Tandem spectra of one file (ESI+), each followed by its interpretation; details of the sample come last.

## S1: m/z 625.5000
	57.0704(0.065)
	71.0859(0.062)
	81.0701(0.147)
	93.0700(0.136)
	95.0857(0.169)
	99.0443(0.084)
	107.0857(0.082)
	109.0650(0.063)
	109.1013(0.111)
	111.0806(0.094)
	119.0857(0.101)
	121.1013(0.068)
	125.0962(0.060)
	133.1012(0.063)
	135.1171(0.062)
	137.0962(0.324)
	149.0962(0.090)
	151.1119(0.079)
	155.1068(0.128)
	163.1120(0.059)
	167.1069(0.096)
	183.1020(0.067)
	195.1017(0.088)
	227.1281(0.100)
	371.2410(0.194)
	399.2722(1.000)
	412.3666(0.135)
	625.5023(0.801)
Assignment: Low-mass fragments fit 135.1171 C10H15+, 119.0857 C9H11+, 109.1013 C8H13+, 109.0650 C7H9O+, 107.0857 C8H11+, 99.0443 C5H7O2+, 95.0857 C7H11+, 93.0700 C7H9+, 81.0701 C6H9+, 71.0859 C5H11+, 57.0704 C4H9+. No formula scored well. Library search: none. Elutes at 6.7 min.

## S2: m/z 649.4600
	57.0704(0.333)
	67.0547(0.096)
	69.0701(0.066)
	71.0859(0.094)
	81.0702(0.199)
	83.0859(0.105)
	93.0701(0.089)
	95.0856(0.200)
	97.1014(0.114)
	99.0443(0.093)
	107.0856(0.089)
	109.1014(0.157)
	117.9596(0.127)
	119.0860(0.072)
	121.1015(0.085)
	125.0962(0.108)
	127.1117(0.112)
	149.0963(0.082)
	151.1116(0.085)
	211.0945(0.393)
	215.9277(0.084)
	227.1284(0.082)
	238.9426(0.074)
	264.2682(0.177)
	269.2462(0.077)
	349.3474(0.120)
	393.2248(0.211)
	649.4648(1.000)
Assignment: Low-mass fragments fit 119.0860 C9H11+, 109.1014 C8H13+, 107.0856 C8H11+, 99.0443 C5H7O2+, 97.1014 C7H13+, 95.0856 C7H11+, 93.0701 C7H9+, 83.0859 C6H11+, 81.0702 C6H9+, 71.0859 C5H11+, 69.0701 C5H9+, 67.0547 C5H7+, 57.0704 C4H9+. No formula scored well. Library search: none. Elutes at 6.7 min.

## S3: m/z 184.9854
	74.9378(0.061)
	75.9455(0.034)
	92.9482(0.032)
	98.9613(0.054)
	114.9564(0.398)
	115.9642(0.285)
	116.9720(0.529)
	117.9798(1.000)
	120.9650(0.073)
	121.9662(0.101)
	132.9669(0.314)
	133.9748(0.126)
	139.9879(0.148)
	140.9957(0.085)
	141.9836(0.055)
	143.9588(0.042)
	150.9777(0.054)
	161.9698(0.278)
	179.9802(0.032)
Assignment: Reads as inorganic or metal-containing ion. (p = 0.80). Elutes at 6.7 min.

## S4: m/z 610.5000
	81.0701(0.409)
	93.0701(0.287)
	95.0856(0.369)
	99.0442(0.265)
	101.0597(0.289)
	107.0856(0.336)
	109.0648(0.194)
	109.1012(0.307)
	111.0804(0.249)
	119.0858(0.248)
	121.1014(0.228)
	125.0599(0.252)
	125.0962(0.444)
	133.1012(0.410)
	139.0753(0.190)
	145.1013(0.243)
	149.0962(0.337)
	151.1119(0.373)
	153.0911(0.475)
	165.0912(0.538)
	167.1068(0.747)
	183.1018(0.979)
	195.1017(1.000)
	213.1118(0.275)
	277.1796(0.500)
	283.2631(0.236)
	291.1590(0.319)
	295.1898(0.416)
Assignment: Low-mass fragments fit 145.1013 C11H13+, 119.0858 C9H11+, 109.1012 C8H13+, 107.0856 C8H11+, 95.0856 C7H11+, 93.0701 C7H9+, 81.0701 C6H9+. No formula scored well. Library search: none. Elutes at 6.7 min.

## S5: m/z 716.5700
	57.0704(0.063) C4H9+
	67.0546(0.048) C5H7+
	69.0704(0.049) C5H9+
	71.0859(0.048) C5H11+
	79.0545(0.034)
	81.0701(0.086) C6H9+
	83.0857(0.061) C6H11+
	93.0700(0.054) C7H9+
	95.0857(0.122) C7H11+
	97.1014(0.049) C7H13+
	107.0855(0.064) C8H11+
	109.1012(0.062) C8H13+
	111.0807(0.036)
	121.1011(0.055)
	125.0964(0.037)
	133.1014(0.033)
	135.1171(0.032)
	149.0963(0.035)
	184.0735(0.104) C9H12O4+•
	252.2686(0.186) C17H34N+
	264.2685(1.000) C18H34N+
	265.2736(0.052)
	272.2583(0.032)
	282.2785(0.074) C18H36NO+
	506.4928(0.043) C33H64NO2+
	518.4935(0.142) C34H64NO2+ (loss of C6H14O7)
	520.5086(0.032)
	536.5035(0.066) C34H66NO3+ (loss of C6H12O6)
Assignment: Likely the lipid HexCer 34:1;O3 (C40H77NO9, [M+H]+). (p = 0.70). Elutes at 6.7 min.

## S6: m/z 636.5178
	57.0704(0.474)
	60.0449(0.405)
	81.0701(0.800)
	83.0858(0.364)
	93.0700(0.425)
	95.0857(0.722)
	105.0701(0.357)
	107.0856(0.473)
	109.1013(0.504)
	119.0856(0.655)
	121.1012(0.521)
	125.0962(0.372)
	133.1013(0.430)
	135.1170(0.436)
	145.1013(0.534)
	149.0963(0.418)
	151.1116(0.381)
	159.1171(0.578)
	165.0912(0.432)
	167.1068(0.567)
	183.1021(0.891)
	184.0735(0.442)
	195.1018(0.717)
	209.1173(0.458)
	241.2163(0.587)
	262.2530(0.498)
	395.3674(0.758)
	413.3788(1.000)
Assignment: Low-mass fragments fit 159.1171 C12H15+, 145.1013 C11H13+, 135.1170 C10H15+, 119.0856 C9H11+, 109.1013 C8H13+, 107.0856 C8H11+, 105.0701 C8H9+, 95.0857 C7H11+, 93.0700 C7H9+, 83.0858 C6H11+, 81.0701 C6H9+, 60.0449 C2H6NO+, 57.0704 C4H9+. Formula candidates: C38H70NO6+ (score 0.41, explains 94%). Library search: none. Elutes at 6.7 min.

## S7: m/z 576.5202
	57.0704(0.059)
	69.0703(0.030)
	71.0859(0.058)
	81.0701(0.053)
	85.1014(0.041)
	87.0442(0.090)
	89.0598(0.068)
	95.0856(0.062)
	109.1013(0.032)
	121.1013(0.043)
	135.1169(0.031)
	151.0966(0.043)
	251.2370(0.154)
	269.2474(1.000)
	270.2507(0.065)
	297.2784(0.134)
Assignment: Formula candidates: C33H70NO6+ (score 0.78, explains 95%). Top candidate: [M+NH4]+ of C33H66O6. If C33H70NO6+: peaks explained: 297.2784 C19H37O2+, 269.2474 C17H33O2+, 251.2370 C17H31O+, 151.0966 C6H15O4+, 95.0856 C7H11+, 87.0442 C4H7O2+, 85.1014 C6H13+, 81.0701 C6H9+, 71.0859 C5H11+, 57.0704 C4H9+. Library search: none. Elutes at 6.7 min.

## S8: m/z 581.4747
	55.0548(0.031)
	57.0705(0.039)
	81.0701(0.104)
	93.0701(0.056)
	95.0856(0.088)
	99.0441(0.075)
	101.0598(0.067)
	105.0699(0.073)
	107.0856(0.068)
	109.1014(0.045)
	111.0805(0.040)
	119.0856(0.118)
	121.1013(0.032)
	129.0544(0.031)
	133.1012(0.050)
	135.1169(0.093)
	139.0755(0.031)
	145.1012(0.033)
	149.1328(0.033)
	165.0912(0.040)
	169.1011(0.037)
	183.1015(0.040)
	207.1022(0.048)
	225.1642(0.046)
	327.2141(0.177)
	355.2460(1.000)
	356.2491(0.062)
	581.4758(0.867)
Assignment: Low-mass fragments fit 135.1169 C10H15+, 119.0856 C9H11+, 107.0856 C8H11+, 105.0699 C8H9+, 95.0856 C7H11+, 93.0701 C7H9+, 81.0701 C6H9+. Formula candidates: C33H66NaO6+ (score 0.12, explains 96%). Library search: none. Elutes at 6.7 min.

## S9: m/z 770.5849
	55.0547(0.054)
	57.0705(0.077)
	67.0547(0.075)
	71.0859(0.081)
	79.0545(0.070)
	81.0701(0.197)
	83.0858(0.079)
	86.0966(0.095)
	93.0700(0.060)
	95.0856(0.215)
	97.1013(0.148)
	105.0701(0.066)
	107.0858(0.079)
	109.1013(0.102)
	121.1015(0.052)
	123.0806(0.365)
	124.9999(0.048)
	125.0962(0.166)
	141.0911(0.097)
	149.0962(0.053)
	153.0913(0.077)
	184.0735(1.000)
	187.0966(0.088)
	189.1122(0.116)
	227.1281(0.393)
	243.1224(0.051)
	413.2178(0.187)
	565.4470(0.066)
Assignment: Low-mass fragments fit 109.1013 C8H13+, 107.0858 C8H11+, 105.0701 C8H9+, 97.1013 C7H13+, 95.0856 C7H11+, 93.0700 C7H9+, 86.0966 C5H12N+, 83.0858 C6H11+, 81.0701 C6H9+, 79.0545 C6H7+, 71.0859 C5H11+, 67.0547 C5H7+, 57.0705 C4H9+, 55.0547 C4H7+. No formula scored well. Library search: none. Elutes at 6.7 min.

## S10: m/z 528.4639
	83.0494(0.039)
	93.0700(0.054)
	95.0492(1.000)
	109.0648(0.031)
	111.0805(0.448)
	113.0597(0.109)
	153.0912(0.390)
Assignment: Formula candidates: C31H62NO5+ (score 0.63, explains 95%). Top candidate: [M+NH4]+ of C31H58O5. If C31H62NO5+: fragment formulas: 153.0912 C9H13O2+, 113.0597 C6H9O2+, 111.0805 C7H11O+, 95.0492 C6H7O+, 93.0700 C7H9+. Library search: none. Elutes at 6.7 min.

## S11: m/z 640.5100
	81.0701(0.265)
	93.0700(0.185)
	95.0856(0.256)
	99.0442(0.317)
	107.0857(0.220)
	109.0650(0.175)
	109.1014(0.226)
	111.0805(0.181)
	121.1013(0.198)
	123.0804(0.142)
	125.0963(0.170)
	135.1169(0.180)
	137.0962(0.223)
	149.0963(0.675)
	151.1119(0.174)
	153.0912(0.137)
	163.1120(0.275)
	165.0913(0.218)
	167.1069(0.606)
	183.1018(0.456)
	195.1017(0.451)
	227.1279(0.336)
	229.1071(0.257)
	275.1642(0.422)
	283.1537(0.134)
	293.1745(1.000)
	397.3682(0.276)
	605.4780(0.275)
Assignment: Low-mass fragments fit 163.1120 C11H15O+, 135.1169 C10H15+, 109.1014 C8H13+, 109.0650 C7H9O+, 107.0857 C8H11+, 95.0856 C7H11+, 93.0700 C7H9+, 81.0701 C6H9+. No formula scored well. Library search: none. Elutes at 6.7 min.

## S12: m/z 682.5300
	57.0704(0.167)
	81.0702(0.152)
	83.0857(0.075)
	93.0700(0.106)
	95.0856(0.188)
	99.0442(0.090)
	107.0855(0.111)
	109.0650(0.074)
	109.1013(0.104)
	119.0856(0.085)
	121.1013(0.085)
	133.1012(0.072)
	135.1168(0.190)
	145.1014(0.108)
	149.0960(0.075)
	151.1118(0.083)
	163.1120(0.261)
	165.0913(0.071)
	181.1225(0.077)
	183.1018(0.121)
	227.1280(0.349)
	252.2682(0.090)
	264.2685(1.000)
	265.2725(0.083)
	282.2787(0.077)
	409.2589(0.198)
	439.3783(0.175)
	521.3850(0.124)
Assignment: Low-mass fragments fit 145.1014 C11H13+, 135.1168 C10H15+, 119.0856 C9H11+, 109.1013 C8H13+, 109.0650 C7H9O+, 107.0855 C8H11+, 95.0856 C7H11+, 93.0700 C7H9+, 83.0857 C6H11+, 81.0702 C6H9+, 57.0704 C4H9+. Formula candidates: C36H78NO6P2+ (score 0.18, explains 100%). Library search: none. Elutes at 6.7 min.

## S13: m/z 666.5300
	60.0449(0.224)
	81.0701(0.509) C6H9+
	93.0699(0.381) C7H9+
	95.0856(0.532) C7H11+
	99.0441(0.525) C5H7O2+
	107.0856(0.315) C8H11+
	109.0648(0.311) C7H9O+
	109.1013(0.360) C8H13+
	111.0804(0.346) C7H11O+
	119.0857(0.262) C9H11+
	121.1012(0.333)
	123.0805(0.312)
	125.0961(0.297)
	133.1012(0.305)
	137.0963(0.251) C9H13O+
	149.0964(0.539) C10H13O+
	151.1117(0.285) C10H15O+
	153.0911(0.346) C9H13O2+
	163.1120(0.234) C11H15O+
	165.0912(0.366) C10H13O2+
	167.1068(0.577) C10H15O2+
	183.1018(1.000) C10H15O3+
	195.1018(0.504) C11H15O3+
	209.1172(0.230) C12H17O3+
	264.2677(0.383) C18H34N+
	275.1638(0.245) C17H23O3+
	293.1742(0.653) C17H25O4+
	295.1891(0.244)
Assignment: Tentative composition C39H72NO7+. A better scan would help confirm this. (p = 0.63). Elutes at 6.7 min.

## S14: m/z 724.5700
	81.0701(0.547) C6H9+
	93.0700(0.403) C7H9+
	95.0493(0.231) C6H7O+
	95.0856(0.517) C7H11+
	97.0650(0.198) C6H9O+
	99.0441(0.470) C5H7O2+
	107.0856(0.406) C8H11+
	109.0648(0.308) C7H9O+
	109.1013(0.284) C8H13+
	111.0804(0.267) C7H11O+
	119.0855(0.363) C9H11+
	121.1013(0.364)
	123.0804(0.201)
	125.0961(0.202)
	133.1012(0.336)
	135.0806(0.190) C9H11O+
	135.1169(0.190) C10H15+
	137.0962(0.414) C9H13O+
	149.0961(0.372) C10H13O+
	151.1121(0.287) C10H15O+
	153.0914(0.213) C9H13O2+
	159.1170(0.212) C12H15+
	165.0913(0.203) C10H13O2+
	167.1070(0.343) C10H15O2+
	183.1021(0.259) C10H15O3+
	262.2529(1.000) C18H32N+
	411.3622(0.398)
	412.3657(0.246)
Assignment: A weak lead: HexCer 36:3;O2, C42H77NO8, [M+H]+. A better scan would help confirm this. (p = 0.51). Elutes at 6.7 min.

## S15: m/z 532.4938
	57.0704(0.064) C4H9+
	67.0546(0.032)
	69.0702(0.036)
	71.0859(0.057) C5H11+
	81.0701(0.055) C6H9+
	85.1013(0.041) C6H13+
	87.0442(0.095) C4H7O2+
	89.0598(0.050)
	95.0856(0.065) C7H11+
	107.0703(0.048) C4H11O3+
	109.1013(0.037)
	121.1012(0.051)
	135.1169(0.035)
	251.2369(0.163) C17H31O+
	269.2474(1.000) C17H33O2+
	270.2508(0.060)
	297.2784(0.097)
Assignment: Tentative composition C31H66NO5+. This ion alone may not settle the call. (p = 0.67). Elutes at 6.7 min.

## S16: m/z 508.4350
	69.0339(0.053) C4H5O+
	69.0703(0.038)
	81.0701(0.123) C6H9+
	93.0700(0.106) C7H9+
	95.0858(0.034)
	97.0285(0.095) C5H5O2+
	105.0700(0.081) C8H9+
	107.0856(0.194) C8H11+
	109.1013(0.035)
	111.0442(1.000) C6H7O2+
	119.0855(0.035)
	121.1013(0.052)
	123.1170(0.036)
	133.1013(0.376)
	135.1170(0.052) C10H15+
	143.0857(0.063) C11H11+
	151.1120(0.046) C10H15O+
	161.0963(0.537) C11H13O+
	179.1068(0.442) C11H15O2+
	447.3480(0.030)
Assignment: C31H58NO4+; most likely C31H54O4 as [M+NH4]+. No structure assigned. (p = 0.84). Elutes at 6.7 min.

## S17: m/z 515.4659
	55.0547(0.035)
	57.0704(0.113) C4H9+
	67.0546(0.055) C5H7+
	69.0703(0.105) C5H9+
	71.0859(0.120) C5H11+
	79.0544(0.035)
	81.0702(0.105) C6H9+
	83.0857(0.059) C6H11+
	85.1014(0.065) C6H13+
	87.0442(0.132) C4H7O2+
	89.0598(0.068)
	93.0700(0.048) C7H9+
	95.0856(0.142) C7H11+
	97.0649(0.106) C6H9O+
	97.1014(0.059) C7H13+
	107.0702(0.053) C4H11O3+
	107.0856(0.038)
	109.1012(0.060) C8H13+
	121.1013(0.062)
	123.1167(0.035)
	125.0599(0.148) C7H9O2+
	135.1168(0.046) C10H15+
	143.0704(0.119) C7H11O3+
	251.2370(0.177) C17H31O+
	269.2474(1.000) C17H33O2+
	270.2512(0.050)
	297.2783(0.112) C19H37O2+
	447.3475(0.039)
Assignment: Tentative composition C31H63O5+. (p = 0.69). Elutes at 6.7 min.
Chance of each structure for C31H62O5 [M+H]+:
CC(O)CCCCCCCCCCCCCCCCCCCCCC(C)OC1OC(C)C(O)CC1O (in silico) 0.07
2-[2,2,3,3-tetrakis(2-hydroxyethyl)cyclohenicosyl]ethanol, OCCC1CCCCCCCCCCCCCCCCCCC(CCO)(CCO)C1(CCO)CCO 0.04
[3-hydroxy-2,2-bis(hydroxymethyl)propyl] hexacosanoate, CCCCCCCCCCCCCCCCCCCCCCCCCC(=O)OCC(CO)(CO)CO 0.03
not listed 0.86

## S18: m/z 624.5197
	81.0701(0.933) C6H9+
	93.0701(0.589) C7H9+
	95.0856(0.867) C7H11+
	99.0442(0.439) C5H7O2+
	107.0858(0.627) C8H11+
	109.0650(0.382) C7H9O+
	109.1012(0.413) C8H13+
	111.0806(0.520) C7H11O+
	119.0856(0.505) C9H11+
	121.1013(0.446)
	123.0806(0.404)
	127.0754(0.394) C7H11O2+
	133.1011(0.674)
	135.1169(0.442) C10H15+
	137.0963(0.756) C9H13O+
	145.1013(0.469) C11H13+
	147.1170(0.389) C11H15+
	149.0964(0.593) C10H13O+
	151.1119(1.000) C10H15O+
	153.0912(0.513) C9H13O2+
	159.1171(0.356) C12H15+
	163.1119(0.429) C11H15O+
	165.0913(0.398) C10H13O2+
	167.1068(0.763) C10H15O2+
	183.1019(0.602) C10H15O3+
	195.1017(0.517) C11H15O3+
	239.1644(0.344) C14H23O3+
	277.1798(0.333) C17H25O3+
Assignment: Tentative composition C37H70NO6+. (p = 0.60). Elutes at 6.8 min.

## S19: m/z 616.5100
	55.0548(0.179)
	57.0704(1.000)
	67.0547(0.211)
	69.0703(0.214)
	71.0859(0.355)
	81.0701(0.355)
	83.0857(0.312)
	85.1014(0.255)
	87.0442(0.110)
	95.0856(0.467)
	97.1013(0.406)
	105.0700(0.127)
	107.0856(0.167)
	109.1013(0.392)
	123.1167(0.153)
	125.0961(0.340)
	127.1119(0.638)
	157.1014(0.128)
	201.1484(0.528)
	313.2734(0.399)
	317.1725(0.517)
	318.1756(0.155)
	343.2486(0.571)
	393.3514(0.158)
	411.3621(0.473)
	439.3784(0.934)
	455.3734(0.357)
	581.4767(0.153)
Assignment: Low-mass fragments fit 157.1014 C12H13+, 123.1167 C9H15+, 109.1013 C8H13+, 107.0856 C8H11+, 105.0700 C8H9+, 97.1013 C7H13+, 95.0856 C7H11+, 87.0442 C4H7O2+, 85.1014 C6H13+, 83.0857 C6H11+, 81.0701 C6H9+, 71.0859 C5H11+, 69.0703 C5H9+, 67.0547 C5H7+, 57.0704 C4H9+, 55.0548 C4H7+. No formula scored well. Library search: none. Elutes at 6.8 min.

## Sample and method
Organism: Homo sapiens
MS platform: Q Exactive
Preparation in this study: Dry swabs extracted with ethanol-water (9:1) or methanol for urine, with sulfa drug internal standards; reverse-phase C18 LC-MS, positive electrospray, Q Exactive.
Material: vagina
Method: C18 positive ESI, Q Exactive
Clinical group: healthy
Extract: ethanol-water (9:1)
Title: Amerindians UrbanizationGradient
MassIVE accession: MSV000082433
